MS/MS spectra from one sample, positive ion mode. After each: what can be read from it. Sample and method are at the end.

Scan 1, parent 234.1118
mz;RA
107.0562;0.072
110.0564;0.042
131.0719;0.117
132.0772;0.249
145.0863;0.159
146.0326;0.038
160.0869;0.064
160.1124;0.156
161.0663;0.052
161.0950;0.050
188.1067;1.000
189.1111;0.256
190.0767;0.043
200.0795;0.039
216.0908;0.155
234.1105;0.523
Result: Ion C13H16NO3+, likely [M+H]+ of C13H15NO3; structure open. RT 27 s.
Annotated peaks: 131.0719 = C9H9N+•; 145.0863 = C7H13O3+; 160.1124 = C11H14N+; 161.0950 = C11H13O+; 188.1067 = C12H14NO+; 234.1105 = C13H16NO3+ (precursor)

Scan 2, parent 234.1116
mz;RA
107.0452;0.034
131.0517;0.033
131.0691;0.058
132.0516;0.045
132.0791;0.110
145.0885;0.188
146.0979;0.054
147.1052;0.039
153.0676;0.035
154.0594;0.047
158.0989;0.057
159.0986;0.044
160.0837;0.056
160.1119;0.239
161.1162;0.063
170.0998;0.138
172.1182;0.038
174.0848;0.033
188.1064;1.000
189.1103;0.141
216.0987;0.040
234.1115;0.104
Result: Neutral losses: CH2O2 to 188.1064, C2H2O3 to 160.1119. Formula candidates: C13H16NO3+, score 0.94. The first would be C13H15NO3 as [M+H]+. If C13H16NO3+: fragments: 188.1064 C12H14NO+, 160.1119 C11H14N+, 131.0691 C6H11O3+. RT 61 s.

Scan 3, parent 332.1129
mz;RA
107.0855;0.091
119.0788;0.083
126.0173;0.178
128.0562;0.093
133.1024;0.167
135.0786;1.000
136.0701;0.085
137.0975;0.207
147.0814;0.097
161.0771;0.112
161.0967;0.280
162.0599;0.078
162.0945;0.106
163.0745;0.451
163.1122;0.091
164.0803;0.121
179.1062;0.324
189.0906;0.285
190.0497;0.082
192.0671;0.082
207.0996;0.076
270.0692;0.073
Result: Fragments with one fitting formula: 163.1122 C11H15O+, 107.0855 C8H11+. RT 86 s.

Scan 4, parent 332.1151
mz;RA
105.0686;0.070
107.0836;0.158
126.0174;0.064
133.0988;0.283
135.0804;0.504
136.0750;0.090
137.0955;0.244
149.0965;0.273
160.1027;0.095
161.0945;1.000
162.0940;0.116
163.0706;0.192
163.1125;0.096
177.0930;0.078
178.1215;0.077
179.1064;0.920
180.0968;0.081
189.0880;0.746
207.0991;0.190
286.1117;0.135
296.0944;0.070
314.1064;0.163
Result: Tentative composition C14H22NO6S+. Some main peaks are unassigned, so the spectrum may be mixed. RT 96 s.

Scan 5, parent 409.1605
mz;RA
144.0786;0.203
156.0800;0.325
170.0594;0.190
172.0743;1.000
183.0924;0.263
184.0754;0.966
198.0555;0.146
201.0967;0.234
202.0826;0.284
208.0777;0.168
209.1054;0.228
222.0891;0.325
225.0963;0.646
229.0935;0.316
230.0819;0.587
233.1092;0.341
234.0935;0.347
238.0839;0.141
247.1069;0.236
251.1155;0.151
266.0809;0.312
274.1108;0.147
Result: Neutral losses: C6H10O5 to 247.1069. Fragments with one fitting formula: 156.0800 C11H10N+. RT 99 s.

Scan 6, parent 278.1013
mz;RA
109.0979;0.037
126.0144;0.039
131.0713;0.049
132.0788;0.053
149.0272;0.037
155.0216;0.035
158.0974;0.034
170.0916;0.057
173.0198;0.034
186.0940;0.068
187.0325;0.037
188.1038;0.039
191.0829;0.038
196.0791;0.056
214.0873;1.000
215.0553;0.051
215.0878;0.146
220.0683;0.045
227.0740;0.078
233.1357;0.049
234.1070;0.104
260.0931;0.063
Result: Tentative composition C14H16NO5+. RT 134 s.
Annotated peaks: 214.0873 = C13H12NO2+; 260.0931 = C14H14NO4+

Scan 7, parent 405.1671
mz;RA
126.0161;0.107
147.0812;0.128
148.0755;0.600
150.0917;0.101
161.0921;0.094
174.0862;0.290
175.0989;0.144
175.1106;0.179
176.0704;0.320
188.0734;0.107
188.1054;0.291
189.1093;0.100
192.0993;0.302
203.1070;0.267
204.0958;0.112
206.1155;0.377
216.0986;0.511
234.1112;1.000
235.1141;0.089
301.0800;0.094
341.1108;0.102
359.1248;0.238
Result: Neutral losses: C2H6O to 359.1248. Fragments with one fitting formula: 174.0862 C6H12N3O3+, 150.0917 C9H12NO+. RT 155 s.

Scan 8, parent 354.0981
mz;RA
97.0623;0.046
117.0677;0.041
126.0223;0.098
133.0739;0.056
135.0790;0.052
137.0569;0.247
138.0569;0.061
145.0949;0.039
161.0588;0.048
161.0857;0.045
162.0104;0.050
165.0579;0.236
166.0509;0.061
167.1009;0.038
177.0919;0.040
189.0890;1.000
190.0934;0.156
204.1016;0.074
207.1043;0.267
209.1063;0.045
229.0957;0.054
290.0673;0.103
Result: Tentative composition C14H21NNaO6S+. This ion alone may not settle the call. RT 162 s.
Annotated peaks: 97.0623 = C4H10NaO+; 126.0223 = C2H8NO3S+; 137.0569 = C6H10NaO2+; 161.0588 = C10H9O2+; 165.0579 = C6H13O3S+; 177.0919 = C11H13O2+; 189.0890 = C10H14NaO2+; 204.1016 = C12H14NO2+; 207.1043 = C9H19O3S+

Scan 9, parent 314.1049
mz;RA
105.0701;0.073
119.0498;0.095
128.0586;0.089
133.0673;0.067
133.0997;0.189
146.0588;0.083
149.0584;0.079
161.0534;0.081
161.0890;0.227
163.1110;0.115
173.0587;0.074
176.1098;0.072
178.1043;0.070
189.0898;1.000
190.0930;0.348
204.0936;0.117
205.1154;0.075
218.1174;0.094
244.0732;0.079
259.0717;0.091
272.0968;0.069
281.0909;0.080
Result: Tentative composition C14H20NO5S+. This ion alone may not settle the call. RT 163 s.
Annotated peaks: 105.0701 = C8H9+; 119.0498 = C8H7O+; 133.0673 = C6H13OS+; 146.0588 = C9H8NO+; 149.0584 = C9H9O2+; 163.1110 = C11H15O+; 173.0587 = C11H9O2+; 189.0898 = C12H13O2+; 218.1174 = C13H16NO2+

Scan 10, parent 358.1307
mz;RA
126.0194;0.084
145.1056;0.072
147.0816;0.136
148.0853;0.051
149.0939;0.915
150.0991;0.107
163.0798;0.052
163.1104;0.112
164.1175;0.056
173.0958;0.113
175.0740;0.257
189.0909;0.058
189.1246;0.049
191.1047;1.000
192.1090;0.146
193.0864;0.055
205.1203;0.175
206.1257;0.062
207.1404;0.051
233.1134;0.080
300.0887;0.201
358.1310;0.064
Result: Fragments with one fitting formula: 164.1175 C9H14N3+, 126.0194 C5H4NO3+. RT 168 s.

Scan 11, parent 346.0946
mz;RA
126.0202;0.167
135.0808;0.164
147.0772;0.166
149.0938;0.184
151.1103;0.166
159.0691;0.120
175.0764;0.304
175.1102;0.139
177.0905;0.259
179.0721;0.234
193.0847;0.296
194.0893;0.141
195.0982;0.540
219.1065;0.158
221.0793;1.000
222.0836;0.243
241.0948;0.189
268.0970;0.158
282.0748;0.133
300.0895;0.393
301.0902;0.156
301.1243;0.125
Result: Tentative composition C14H20NO7S+. This scan alone may not settle the call. RT 168 s.
Annotated peaks: 135.0808 = C9H11O+; 175.1102 = C12H15O+; 177.0905 = C11H13O2+; 179.0721 = C13H9N+•; 193.0847 = C11H13O3+; 221.0793 = C12H13O4+; 241.0948 = C11H15NO5+•; 300.0895 = C13H18NO5S+

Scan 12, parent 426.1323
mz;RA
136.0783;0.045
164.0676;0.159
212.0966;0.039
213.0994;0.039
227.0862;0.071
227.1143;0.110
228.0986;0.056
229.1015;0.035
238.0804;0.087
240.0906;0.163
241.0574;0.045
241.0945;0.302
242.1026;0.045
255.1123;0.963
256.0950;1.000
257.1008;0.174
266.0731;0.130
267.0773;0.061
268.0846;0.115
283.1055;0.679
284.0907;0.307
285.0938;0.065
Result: Formula candidates: C18H24N3O7S+, score 0.23. RT 173 s.

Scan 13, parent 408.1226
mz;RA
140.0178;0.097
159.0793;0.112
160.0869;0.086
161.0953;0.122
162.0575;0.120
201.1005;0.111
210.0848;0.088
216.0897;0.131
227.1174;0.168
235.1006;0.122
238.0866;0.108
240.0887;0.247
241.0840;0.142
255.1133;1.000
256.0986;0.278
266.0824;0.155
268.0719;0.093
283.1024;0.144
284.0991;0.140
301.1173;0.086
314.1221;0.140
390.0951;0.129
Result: Formula candidates: C18H22N3O6S+, score 0.62. The first would be C18H21N3O6S as [M+H]+. If C18H22N3O6S+: peaks explained: 301.1173 C16H17N2O4+, 268.0719 C14H10N3O3+, 256.0986 C12H18NO3S+, 255.1133 C15H15N2O2+, 227.1174 C14H15N2O+, 201.1005 C12H13N2O+, 162.0575 C6H12NO2S+, 161.0953 C11H13O+, 160.0869 C9H10N3+, 159.0793 C11H11O+, 140.0178 C2H6NO6+. RT 180 s.

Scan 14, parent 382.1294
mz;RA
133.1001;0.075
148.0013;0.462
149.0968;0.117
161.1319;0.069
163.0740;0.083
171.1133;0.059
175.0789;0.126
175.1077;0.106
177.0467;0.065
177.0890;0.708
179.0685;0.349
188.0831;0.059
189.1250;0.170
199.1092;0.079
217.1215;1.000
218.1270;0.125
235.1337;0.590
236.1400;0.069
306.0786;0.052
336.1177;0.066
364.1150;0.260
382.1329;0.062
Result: Tentative composition C16H25NNaO6S+. This ion alone may not settle the call. RT 183 s.
Annotated peaks: 133.1001 = C10H13+; 148.0013 = C5H3NNaO3+; 149.0968 = C10H13O+; 161.1319 = C12H17+; 163.0740 = C10H11O2+; 175.0789 = C8H15O2S+; 177.0890 = C9H14NaO2+; 179.0685 = C8H12NaO3+; 189.1250 = C11H18NaO+; 199.1092 = C12H16NaO+; 217.1215 = C14H17O2+; 235.1337 = C14H19O3+; 382.1329 = C16H25NNaO6S+ (precursor)

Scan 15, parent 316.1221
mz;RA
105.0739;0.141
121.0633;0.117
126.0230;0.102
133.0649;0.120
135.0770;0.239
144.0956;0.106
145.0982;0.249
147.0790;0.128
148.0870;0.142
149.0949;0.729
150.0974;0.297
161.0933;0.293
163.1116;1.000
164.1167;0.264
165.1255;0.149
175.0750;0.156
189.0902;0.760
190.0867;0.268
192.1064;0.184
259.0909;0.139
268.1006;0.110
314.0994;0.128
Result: Tentative composition C14H22NO5S+. This scan alone may not settle the call. RT 183 s.
Annotated peaks: 105.0739 = C5H13S+; 133.0649 = C9H9O+; 148.0870 = C10H12O+•; 149.0949 = C10H13O+; 163.1116 = C11H15O+; 175.0750 = C11H11O2+; 189.0902 = C12H13O2+; 190.0867 = C11H12NO2+; 268.1006 = C13H18NO3S+

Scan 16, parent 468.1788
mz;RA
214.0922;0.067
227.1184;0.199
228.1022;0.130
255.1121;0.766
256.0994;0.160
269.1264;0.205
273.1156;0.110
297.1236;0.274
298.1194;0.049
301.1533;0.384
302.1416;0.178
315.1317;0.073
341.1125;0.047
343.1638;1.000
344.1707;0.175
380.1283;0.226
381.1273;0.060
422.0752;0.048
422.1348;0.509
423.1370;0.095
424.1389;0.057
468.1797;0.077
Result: Neutral losses: C2H6O to 422.1348. Formula candidates: C21H30N3O7S+, score 0.10. RT 185 s.

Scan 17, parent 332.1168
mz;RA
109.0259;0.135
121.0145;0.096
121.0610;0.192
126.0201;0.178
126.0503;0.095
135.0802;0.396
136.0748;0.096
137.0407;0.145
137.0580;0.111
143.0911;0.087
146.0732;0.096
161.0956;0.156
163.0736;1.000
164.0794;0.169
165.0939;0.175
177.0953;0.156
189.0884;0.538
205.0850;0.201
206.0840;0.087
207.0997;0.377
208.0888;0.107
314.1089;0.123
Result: No annotation. RT 187 s.

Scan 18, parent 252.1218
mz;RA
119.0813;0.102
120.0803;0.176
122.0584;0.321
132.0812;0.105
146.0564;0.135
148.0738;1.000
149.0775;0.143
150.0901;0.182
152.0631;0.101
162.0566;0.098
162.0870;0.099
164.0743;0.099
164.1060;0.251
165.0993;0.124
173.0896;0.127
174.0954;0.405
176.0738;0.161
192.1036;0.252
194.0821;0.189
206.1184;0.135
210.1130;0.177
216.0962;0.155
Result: Ion C13H18NO4+, likely [M+H]+ of C13H17NO4; structure open. RT 189 s.
Annotated peaks: 120.0803 = C8H10N+; 132.0812 = C9H10N+; 150.0901 = C9H12NO+; 164.1060 = C10H14NO+; 194.0821 = C10H12NO3+; 206.1184 = C12H16NO2+; 210.1130 = C11H16NO3+

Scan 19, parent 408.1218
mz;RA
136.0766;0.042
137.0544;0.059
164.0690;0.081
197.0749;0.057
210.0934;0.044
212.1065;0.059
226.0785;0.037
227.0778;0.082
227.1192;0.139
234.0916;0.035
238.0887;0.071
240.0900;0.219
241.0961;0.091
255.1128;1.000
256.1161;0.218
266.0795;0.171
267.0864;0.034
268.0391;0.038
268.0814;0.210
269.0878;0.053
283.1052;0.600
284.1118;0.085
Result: Ion C18H22N3O6S+, likely [M+H]+ of C18H21N3O6S; structure open. RT 193 s.
Annotated peaks: 137.0544 = C3H9N2O4+; 197.0749 = C9H13N2OS+; 210.0934 = C11H16NOS+; 238.0887 = C12H16NO2S+; 255.1128 = C15H15N2O2+; 268.0814 = C12H14NO6+; 283.1052 = C13H17NO6+•

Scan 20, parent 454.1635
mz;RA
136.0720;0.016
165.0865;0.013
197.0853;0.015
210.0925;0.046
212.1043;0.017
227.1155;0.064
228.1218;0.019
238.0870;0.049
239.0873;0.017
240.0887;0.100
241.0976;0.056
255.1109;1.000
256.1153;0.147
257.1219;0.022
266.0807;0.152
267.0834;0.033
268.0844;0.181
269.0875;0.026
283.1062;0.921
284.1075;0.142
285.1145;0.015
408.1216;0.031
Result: Formula candidates: C20H28N3O7S+, score 0.17. RT 196 s.

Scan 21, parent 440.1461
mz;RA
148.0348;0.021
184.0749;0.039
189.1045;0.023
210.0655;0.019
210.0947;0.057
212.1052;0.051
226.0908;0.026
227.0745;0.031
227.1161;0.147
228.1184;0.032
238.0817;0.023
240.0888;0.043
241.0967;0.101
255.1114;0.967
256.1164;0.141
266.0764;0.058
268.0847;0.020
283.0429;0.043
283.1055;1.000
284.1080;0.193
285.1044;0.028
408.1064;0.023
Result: Formula candidates: C23H26N3O2S2+, score 0.14. RT 197 s.

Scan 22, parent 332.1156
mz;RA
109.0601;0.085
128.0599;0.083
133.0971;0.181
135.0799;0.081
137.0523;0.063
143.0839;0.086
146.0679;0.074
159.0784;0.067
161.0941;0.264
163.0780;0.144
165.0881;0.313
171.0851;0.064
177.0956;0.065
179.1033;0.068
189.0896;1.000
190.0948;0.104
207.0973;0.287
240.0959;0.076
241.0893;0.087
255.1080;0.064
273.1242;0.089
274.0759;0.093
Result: Tentative composition C14H22NO6S+. This scan alone may not settle the call. Some main peaks are unassigned, so the spectrum may be mixed. RT 198 s.

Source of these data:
Source given for the study: animalia
Instrument: maXis
Preparation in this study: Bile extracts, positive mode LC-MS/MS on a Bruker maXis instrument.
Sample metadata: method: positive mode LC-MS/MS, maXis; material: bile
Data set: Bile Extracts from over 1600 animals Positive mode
